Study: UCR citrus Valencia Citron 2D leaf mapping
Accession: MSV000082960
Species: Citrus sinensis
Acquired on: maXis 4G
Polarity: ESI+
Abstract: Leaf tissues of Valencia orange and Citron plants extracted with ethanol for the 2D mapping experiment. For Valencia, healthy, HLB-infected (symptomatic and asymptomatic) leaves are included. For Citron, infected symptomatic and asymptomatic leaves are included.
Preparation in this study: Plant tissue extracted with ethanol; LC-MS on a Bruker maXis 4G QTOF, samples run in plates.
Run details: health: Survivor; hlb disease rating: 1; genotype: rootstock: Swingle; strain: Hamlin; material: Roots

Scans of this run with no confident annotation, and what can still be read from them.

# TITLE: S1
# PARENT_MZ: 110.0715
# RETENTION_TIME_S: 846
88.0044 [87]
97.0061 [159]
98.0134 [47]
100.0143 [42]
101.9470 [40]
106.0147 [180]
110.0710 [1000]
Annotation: Ion C5H8N3+, likely [M+H]+ of C5H7N3; structure open.

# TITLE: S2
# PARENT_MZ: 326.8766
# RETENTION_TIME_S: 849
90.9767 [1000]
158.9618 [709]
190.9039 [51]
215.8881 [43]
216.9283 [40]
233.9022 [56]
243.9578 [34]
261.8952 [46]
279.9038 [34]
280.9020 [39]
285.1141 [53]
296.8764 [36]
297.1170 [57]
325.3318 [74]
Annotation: Reads as inorganic or metal-containing ion. This scan alone may not settle the call. Confidence 0.69.

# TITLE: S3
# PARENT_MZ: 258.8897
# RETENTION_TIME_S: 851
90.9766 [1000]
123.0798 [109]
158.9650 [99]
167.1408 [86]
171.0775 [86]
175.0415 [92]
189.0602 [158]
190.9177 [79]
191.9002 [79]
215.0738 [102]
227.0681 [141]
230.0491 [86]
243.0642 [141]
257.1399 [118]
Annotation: Probably not a sample metabolite as such: salt cluster ion, CH5O4Cl2Na3K+. This scan alone may not settle the call. Confidence 0.94.

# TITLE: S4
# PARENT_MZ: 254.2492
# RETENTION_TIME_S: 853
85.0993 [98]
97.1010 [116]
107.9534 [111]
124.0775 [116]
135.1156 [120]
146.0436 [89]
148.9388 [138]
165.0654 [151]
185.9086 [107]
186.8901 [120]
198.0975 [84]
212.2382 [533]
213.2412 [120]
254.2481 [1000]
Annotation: Tentative composition C16H32NO+. This scan alone may not settle the call.

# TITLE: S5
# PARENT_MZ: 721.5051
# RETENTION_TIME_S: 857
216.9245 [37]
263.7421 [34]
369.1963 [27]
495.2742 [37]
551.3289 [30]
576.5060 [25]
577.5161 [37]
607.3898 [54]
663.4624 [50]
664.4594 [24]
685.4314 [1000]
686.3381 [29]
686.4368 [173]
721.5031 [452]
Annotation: Tentative composition C44H70N2O4P+. Another ion of the same compound would help confirm this. Some main peaks are unassigned, so the spectrum may be mixed.

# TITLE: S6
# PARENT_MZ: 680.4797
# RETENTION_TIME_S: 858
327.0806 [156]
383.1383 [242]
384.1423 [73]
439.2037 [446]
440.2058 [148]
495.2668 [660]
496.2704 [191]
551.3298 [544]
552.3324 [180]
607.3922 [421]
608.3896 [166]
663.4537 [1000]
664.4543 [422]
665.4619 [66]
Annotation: Tentative composition C42H67NO4P+. Confidence 0.86.
Fragment ions: 663.4537 C42H64O4P+ (NH3 lost); 608.3896 C37H55NO4P+ (C5H12 lost); 607.3922 C38H56O4P+ (C4H11N lost); 551.3298 C34H48O4P+ (C8H19N lost); 495.2668 C30H40O4P+ (C12H27N lost); 439.2037 C26H32O4P+; 383.1383 C22H24O4P+

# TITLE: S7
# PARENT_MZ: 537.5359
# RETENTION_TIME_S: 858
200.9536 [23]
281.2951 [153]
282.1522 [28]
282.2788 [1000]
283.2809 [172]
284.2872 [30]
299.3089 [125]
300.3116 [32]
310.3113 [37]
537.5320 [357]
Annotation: [M+H]+ of C34H68N2O2; a weak lead is N-[2-(hexadecanoylamino)ethyl]hexadecanamide, CCCCCCCCCCCCCCCC(=O)NCCNC(=O)CCCCCCCCCCCCCCC or something close to it. Class: Fatty Acyls. This scan alone may not settle the call. Confidence 0.67.
Fragment ions: 537.5320 precursor; 282.2788 C18H36NO+; 281.2951 C18H37N2+
Chance of each structure for C34H68N2O2 [M+H]+: N-[2-(hexadecanoylamino)ethyl]hexadecanamide, CCCCCCCCCCCCCCCC(=O)NCCNC(=O)CCCCCCCCCCCCCCC: 0.67; something else: 0.33

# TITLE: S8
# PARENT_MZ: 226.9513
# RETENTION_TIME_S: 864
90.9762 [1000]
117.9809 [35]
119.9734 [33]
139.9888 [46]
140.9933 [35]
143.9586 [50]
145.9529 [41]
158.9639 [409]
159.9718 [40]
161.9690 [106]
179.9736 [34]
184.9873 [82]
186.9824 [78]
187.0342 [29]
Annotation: Reads as inorganic or metal-containing ion. Confidence 0.80.

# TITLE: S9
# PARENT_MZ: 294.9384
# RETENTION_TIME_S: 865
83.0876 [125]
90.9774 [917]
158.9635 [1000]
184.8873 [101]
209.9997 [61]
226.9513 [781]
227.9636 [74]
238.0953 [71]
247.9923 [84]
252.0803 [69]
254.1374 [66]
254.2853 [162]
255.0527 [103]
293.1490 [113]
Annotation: Probably not a sample metabolite as such: salt cluster ion, C4O4F6Na3+. Confidence 0.97.

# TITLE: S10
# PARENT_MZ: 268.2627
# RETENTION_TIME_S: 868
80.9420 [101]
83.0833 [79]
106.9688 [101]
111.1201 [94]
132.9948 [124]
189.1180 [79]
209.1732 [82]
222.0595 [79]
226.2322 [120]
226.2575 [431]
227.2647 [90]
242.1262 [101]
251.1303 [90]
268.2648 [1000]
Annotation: Tentative composition C17H34NO+. This scan alone may not settle the call.

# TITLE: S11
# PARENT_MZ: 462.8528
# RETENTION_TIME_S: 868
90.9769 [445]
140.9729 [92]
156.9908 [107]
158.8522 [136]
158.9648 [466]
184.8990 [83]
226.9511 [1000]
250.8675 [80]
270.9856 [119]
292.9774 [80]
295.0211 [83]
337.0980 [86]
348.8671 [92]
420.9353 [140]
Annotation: Reads as inorganic or metal-containing ion. This scan alone may not settle the call. Confidence 0.76.

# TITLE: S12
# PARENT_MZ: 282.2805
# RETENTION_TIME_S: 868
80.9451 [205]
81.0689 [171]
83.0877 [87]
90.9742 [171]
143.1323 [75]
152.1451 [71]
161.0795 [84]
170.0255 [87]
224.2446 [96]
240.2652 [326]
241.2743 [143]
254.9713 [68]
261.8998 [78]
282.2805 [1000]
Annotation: Tentative composition C18H36NO+. This scan alone may not settle the call.

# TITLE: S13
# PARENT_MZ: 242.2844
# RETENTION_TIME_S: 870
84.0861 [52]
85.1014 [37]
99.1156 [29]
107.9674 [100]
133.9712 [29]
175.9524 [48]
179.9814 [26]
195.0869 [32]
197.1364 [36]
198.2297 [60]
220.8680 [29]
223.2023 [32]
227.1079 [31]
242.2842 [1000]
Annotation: Tentative composition C16H36N+.

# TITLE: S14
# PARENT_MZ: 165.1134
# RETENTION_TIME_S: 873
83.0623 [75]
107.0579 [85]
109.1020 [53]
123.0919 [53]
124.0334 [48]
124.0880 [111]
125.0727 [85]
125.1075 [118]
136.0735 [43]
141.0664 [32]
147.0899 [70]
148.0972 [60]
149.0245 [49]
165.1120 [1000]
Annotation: Composition C8H13N4+; not identified further. This scan alone may not settle the call.

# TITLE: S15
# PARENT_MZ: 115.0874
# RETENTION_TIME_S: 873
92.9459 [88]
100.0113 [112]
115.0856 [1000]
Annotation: Composition C5H11N2O+; not identified further. This scan alone may not settle the call.

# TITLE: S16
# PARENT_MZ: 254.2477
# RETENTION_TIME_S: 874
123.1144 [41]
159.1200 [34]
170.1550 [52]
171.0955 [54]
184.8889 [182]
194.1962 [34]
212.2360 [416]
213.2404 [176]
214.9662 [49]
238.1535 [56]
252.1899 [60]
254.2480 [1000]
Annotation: Tentative composition C16H32NO+.

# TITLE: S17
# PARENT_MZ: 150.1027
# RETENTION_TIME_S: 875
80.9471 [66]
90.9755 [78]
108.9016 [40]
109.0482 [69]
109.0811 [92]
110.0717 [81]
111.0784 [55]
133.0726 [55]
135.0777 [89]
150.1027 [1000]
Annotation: Composition C8H12N3+; not identified further. This scan alone may not settle the call.

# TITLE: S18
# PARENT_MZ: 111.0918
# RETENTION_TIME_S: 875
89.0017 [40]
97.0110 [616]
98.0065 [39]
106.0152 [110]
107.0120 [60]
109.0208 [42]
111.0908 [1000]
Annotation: Tentative composition C6H11N2+.

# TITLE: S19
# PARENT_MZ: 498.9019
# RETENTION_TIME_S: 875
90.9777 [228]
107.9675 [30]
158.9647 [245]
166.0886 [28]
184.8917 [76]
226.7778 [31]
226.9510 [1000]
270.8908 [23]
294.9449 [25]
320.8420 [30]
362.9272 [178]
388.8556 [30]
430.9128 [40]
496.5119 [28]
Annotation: Reads as inorganic or metal-containing ion. Confidence 0.80.

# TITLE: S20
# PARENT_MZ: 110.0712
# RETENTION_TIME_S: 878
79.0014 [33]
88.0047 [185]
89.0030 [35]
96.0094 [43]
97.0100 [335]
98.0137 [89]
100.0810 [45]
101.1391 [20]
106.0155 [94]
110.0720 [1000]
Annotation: Composition C5H8N3+; not identified further. This scan alone may not settle the call.

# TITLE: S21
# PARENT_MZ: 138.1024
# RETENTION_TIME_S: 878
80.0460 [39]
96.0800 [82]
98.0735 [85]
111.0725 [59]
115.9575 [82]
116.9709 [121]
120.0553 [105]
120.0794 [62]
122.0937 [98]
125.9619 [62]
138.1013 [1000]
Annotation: Tentative composition C7H12N3+. This scan alone may not settle the call.

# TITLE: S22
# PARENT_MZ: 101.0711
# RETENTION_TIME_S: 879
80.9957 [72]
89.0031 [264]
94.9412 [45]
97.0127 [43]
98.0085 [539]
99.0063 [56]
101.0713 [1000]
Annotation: Composition C4H9N2O+; not identified further. This scan alone may not settle the call.

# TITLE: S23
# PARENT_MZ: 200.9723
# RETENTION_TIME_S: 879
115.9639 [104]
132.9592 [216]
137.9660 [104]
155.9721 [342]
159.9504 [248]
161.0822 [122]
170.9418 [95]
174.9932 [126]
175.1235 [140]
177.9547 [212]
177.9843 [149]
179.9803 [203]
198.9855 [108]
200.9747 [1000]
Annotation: Reads as inorganic or metal-containing ion. This scan alone may not settle the call. Confidence 0.78.

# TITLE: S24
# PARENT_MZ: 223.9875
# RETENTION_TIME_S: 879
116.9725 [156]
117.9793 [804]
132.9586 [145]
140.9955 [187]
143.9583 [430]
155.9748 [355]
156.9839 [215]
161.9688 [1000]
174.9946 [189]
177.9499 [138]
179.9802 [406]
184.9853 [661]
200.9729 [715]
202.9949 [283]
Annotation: Reads as inorganic or metal-containing ion. Confidence 0.80.

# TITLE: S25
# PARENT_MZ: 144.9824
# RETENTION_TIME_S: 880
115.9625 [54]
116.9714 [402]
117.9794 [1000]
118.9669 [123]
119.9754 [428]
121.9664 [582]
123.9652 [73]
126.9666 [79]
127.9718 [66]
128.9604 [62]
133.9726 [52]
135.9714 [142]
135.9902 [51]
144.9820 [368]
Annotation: Reads as inorganic or metal-containing ion. Confidence 0.80.

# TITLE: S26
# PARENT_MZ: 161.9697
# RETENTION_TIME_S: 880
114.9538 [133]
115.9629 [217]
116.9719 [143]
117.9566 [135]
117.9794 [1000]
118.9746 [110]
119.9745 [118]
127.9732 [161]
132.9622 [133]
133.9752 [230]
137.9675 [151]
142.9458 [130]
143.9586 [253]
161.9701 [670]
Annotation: Reads as inorganic or metal-containing ion. This scan alone may not settle the call. Confidence 0.78.

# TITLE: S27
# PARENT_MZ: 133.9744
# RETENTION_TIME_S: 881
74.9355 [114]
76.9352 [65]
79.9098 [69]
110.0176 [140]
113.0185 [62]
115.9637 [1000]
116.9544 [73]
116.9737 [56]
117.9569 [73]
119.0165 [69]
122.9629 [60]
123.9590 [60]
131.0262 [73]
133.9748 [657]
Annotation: Reads as inorganic or metal-containing ion. Confidence 0.80.

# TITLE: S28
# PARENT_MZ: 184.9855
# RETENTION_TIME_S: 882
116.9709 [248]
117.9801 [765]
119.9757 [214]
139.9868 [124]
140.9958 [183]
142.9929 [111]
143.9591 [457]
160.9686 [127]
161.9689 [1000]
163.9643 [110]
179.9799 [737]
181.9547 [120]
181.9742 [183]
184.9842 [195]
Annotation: Reads as inorganic or metal-containing ion. Confidence 0.80.

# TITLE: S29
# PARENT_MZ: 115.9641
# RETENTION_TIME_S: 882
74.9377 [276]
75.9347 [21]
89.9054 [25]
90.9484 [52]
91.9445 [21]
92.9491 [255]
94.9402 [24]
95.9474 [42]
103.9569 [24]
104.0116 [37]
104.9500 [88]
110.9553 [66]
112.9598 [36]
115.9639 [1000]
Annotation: Reads as inorganic or metal-containing ion. Confidence 0.80.
